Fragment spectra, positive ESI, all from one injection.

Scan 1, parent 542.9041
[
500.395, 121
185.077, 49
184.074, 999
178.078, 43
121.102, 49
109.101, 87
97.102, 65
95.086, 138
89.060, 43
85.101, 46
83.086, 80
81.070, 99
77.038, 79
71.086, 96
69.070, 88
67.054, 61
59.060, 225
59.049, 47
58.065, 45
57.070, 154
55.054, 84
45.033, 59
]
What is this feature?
Low-mass fragments fit 109.101 C8H13+, 97.102 C7H13+, 95.086 C7H11+, 83.086 C6H11+, 81.070 C6H9+, 77.038 C6H5+, 71.086 C5H11+, 69.070 C5H9+, 67.054 C5H7+, 59.060 C2H7N2+, 57.070 C4H9+, 55.054 C4H7+, 45.033 C2H5O+. Observed at 16.9 min.

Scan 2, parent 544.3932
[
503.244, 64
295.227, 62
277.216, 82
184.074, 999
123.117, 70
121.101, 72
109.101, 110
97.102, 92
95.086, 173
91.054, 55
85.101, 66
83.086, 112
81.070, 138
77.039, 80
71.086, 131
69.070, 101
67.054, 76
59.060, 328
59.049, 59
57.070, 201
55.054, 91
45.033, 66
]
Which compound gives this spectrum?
Low-mass fragments fit 123.117 C9H15+, 121.101 C9H13+, 109.101 C8H13+, 97.102 C7H13+, 95.086 C7H11+, 91.054 C7H7+, 85.101 C6H13+, 83.086 C6H11+, 81.070 C6H9+, 77.039 C6H5+, 71.086 C5H11+, 69.070 C5H9+, 67.054 C5H7+, 59.060 C2H7N2+, 59.049 C3H7O+, 57.070 C4H9+, 55.054 C4H7+, 45.033 C2H5O+. Observed at 16.7 min.

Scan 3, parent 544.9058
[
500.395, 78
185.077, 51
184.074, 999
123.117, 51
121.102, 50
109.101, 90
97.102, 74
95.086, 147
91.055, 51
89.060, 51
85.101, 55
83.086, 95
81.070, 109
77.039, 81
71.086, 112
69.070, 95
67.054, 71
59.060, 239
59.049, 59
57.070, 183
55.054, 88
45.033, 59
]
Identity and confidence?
Low-mass fragments fit 123.117 C9H15+, 109.101 C8H13+, 97.102 C7H13+, 95.086 C7H11+, 91.055 C7H7+, 89.060 C4H9O2+, 85.101 C6H13+, 83.086 C6H11+, 81.070 C6H9+, 77.039 C6H5+, 71.086 C5H11+, 69.070 C5H9+, 67.054 C5H7+, 59.060 C2H7N2+, 59.049 C3H7O+, 57.070 C4H9+, 55.054 C4H7+, 45.033 C2H5O+. Observed at 16.8 min.

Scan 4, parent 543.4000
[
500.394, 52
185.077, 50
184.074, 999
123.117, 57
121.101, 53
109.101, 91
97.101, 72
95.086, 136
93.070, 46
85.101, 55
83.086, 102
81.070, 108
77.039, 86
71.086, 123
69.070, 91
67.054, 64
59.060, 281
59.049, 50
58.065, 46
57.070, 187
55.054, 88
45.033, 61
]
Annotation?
Low-mass fragments fit 123.117 C9H15+, 121.101 C9H13+, 109.101 C8H13+, 97.101 C7H13+, 95.086 C7H11+, 85.101 C6H13+, 83.086 C6H11+, 81.070 C6H9+, 77.039 C6H5+, 71.086 C5H11+, 69.070 C5H9+, 67.054 C5H7+, 59.060 C2H7N2+, 59.049 C3H7O+, 57.070 C4H9+, 55.054 C4H7+, 45.033 C2H5O+. Observed at 16.8 min.

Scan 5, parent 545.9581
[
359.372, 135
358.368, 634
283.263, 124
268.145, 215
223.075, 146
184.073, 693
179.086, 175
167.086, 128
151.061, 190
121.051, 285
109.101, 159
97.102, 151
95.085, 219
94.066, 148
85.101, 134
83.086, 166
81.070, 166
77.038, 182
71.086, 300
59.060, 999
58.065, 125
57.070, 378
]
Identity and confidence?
Low-mass fragments fit 151.061 C6H7N4O+, 109.101 C8H13+, 97.102 C7H13+, 95.085 C7H11+, 94.066 C6H8N+, 85.101 C6H13+, 83.086 C6H11+, 81.070 C6H9+, 77.038 C6H5+, 71.086 C5H11+, 59.060 C2H7N2+, 58.065 C3H8N+, 57.070 C4H9+. Observed at 16.7 min.

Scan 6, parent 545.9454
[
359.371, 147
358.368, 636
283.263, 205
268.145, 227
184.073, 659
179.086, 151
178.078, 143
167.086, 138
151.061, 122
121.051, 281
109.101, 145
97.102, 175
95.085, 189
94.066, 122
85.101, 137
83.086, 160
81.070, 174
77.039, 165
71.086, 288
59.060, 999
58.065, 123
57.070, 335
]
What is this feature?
Low-mass fragments fit 167.086 C13H11+, 151.061 C6H7N4O+, 109.101 C8H13+, 97.102 C7H13+, 95.085 C7H11+, 94.066 C6H8N+, 85.101 C6H13+, 83.086 C6H11+, 81.070 C6H9+, 77.039 C6H5+, 71.086 C5H11+, 59.060 C2H7N2+, 58.065 C3H8N+, 57.070 C4H9+. Observed at 16.7 min.

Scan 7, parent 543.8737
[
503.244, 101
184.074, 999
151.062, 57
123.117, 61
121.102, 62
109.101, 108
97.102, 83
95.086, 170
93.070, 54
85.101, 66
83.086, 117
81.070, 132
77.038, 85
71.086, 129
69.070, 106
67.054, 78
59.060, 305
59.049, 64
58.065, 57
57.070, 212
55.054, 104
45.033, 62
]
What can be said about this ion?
Low-mass fragments fit 151.062 C6H7N4O+, 123.117 C9H15+, 121.102 C9H13+, 109.101 C8H13+, 97.102 C7H13+, 95.086 C7H11+, 93.070 C7H9+, 85.101 C6H13+, 83.086 C6H11+, 81.070 C6H9+, 77.038 C6H5+, 71.086 C5H11+, 69.070 C5H9+, 67.054 C5H7+, 59.060 C2H7N2+, 59.049 C3H7O+, 58.065 C3H8N+, 57.070 C4H9+, 55.054 C4H7+, 45.033 C2H5O+. Observed at 16.7 min.

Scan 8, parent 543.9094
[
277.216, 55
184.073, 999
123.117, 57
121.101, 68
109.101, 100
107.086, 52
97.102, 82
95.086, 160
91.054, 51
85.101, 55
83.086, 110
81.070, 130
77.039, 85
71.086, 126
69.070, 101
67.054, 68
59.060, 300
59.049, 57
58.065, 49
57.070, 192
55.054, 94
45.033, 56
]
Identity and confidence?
Low-mass fragments fit 123.117 C9H15+, 121.101 C9H13+, 109.101 C8H13+, 107.086 C8H11+, 97.102 C7H13+, 95.086 C7H11+, 91.054 C7H7+, 85.101 C6H13+, 83.086 C6H11+, 81.070 C6H9+, 77.039 C6H5+, 71.086 C5H11+, 69.070 C5H9+, 67.054 C5H7+, 59.060 C2H7N2+, 59.049 C3H7O+, 57.070 C4H9+, 55.054 C4H7+, 45.033 C2H5O+. Observed at 16.8 min.

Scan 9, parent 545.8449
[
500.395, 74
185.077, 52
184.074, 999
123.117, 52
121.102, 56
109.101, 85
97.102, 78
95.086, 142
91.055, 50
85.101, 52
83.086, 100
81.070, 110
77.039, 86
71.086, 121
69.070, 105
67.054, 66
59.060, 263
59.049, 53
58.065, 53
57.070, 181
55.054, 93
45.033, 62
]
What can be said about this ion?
Low-mass fragments fit 123.117 C9H15+, 121.102 C9H13+, 109.101 C8H13+, 97.102 C7H13+, 95.086 C7H11+, 85.101 C6H13+, 83.086 C6H11+, 81.070 C6H9+, 77.039 C6H5+, 71.086 C5H11+, 69.070 C5H9+, 67.054 C5H7+, 59.060 C2H7N2+, 59.049 C3H7O+, 58.065 C3H8N+, 57.070 C4H9+, 55.054 C4H7+, 45.033 C2H5O+. Observed at 16.8 min.

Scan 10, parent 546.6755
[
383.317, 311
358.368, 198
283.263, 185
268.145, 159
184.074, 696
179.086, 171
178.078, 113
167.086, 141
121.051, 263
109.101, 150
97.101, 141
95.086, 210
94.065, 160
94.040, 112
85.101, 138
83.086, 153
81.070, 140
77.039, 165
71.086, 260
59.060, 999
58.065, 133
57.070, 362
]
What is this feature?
Low-mass fragments fit 109.101 C8H13+, 97.101 C7H13+, 95.086 C7H11+, 94.065 C6H8N+, 94.040 C4H4N3+, 85.101 C6H13+, 83.086 C6H11+, 81.070 C6H9+, 77.039 C6H5+, 71.086 C5H11+, 59.060 C2H7N2+, 58.065 C3H8N+, 57.070 C4H9+. Observed at 16.9 min.

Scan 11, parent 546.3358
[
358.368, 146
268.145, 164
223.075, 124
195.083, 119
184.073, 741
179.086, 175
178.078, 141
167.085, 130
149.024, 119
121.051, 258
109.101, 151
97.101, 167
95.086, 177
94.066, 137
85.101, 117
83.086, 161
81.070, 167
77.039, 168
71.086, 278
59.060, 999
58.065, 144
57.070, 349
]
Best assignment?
Tentative formulas, best first: C30H48N3O4S+, score 0.26. Low-mass fragments fit 109.101 C8H13+, 97.101 C7H13+, 95.086 C7H11+, 94.066 C6H8N+, 85.101 C6H13+, 83.086 C6H11+, 81.070 C6H9+, 77.039 C6H5+, 71.086 C5H11+, 59.060 C2H7N2+, 58.065 C3H8N+, 57.070 C4H9+. Observed at 16.9 min.

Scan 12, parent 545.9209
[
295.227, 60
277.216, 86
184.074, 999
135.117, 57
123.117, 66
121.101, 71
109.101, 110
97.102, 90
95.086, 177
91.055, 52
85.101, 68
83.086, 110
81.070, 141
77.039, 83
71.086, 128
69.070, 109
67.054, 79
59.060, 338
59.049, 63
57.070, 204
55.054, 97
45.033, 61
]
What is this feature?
Low-mass fragments fit 135.117 C10H15+, 123.117 C9H15+, 121.101 C9H13+, 109.101 C8H13+, 97.102 C7H13+, 95.086 C7H11+, 91.055 C7H7+, 85.101 C6H13+, 83.086 C6H11+, 81.070 C6H9+, 77.039 C6H5+, 71.086 C5H11+, 69.070 C5H9+, 67.054 C5H7+, 59.060 C2H7N2+, 59.049 C3H7O+, 57.070 C4H9+, 55.054 C4H7+, 45.033 C2H5O+. Observed at 16.7 min.

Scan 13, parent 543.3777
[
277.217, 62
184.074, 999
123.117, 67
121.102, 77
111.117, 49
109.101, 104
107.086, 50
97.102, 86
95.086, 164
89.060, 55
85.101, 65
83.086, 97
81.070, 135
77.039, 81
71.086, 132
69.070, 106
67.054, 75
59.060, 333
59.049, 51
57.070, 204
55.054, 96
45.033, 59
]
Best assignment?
Tentative formulas, best first: C32H51N2O5+, score 0.17. Low-mass fragments fit 123.117 C9H15+, 121.102 C9H13+, 109.101 C8H13+, 97.102 C7H13+, 95.086 C7H11+, 89.060 C4H9O2+, 85.101 C6H13+, 83.086 C6H11+, 81.070 C6H9+, 77.039 C6H5+, 71.086 C5H11+, 69.070 C5H9+, 67.054 C5H7+, 59.060 C2H7N2+, 59.049 C3H7O+, 57.070 C4H9+, 55.054 C4H7+, 45.033 C2H5O+. Observed at 16.8 min.

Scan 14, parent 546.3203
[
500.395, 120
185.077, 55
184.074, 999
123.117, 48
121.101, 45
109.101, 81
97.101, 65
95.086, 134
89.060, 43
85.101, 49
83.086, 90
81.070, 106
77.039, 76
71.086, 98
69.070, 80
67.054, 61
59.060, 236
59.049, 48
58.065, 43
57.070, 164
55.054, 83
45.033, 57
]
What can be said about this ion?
Tentative formulas, best first: C34H44NO5+, score 0.36. Low-mass fragments fit 109.101 C8H13+, 97.101 C7H13+, 95.086 C7H11+, 83.086 C6H11+, 81.070 C6H9+, 77.039 C6H5+, 71.086 C5H11+, 69.070 C5H9+, 67.054 C5H7+, 59.060 C2H7N2+, 57.070 C4H9+, 55.054 C4H7+, 45.033 C2H5O+. Observed at 16.9 min.

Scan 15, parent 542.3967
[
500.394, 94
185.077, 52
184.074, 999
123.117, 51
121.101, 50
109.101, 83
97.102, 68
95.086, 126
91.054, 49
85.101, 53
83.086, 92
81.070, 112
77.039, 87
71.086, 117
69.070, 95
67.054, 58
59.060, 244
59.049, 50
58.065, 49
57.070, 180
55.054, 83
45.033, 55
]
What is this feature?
Low-mass fragments fit 123.117 C9H15+, 121.101 C9H13+, 109.101 C8H13+, 97.102 C7H13+, 95.086 C7H11+, 85.101 C6H13+, 83.086 C6H11+, 81.070 C6H9+, 77.039 C6H5+, 71.086 C5H11+, 69.070 C5H9+, 67.054 C5H7+, 59.060 C2H7N2+, 57.070 C4H9+, 55.054 C4H7+, 45.033 C2H5O+. Observed at 16.9 min.

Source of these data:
Study organism: Water
Sample: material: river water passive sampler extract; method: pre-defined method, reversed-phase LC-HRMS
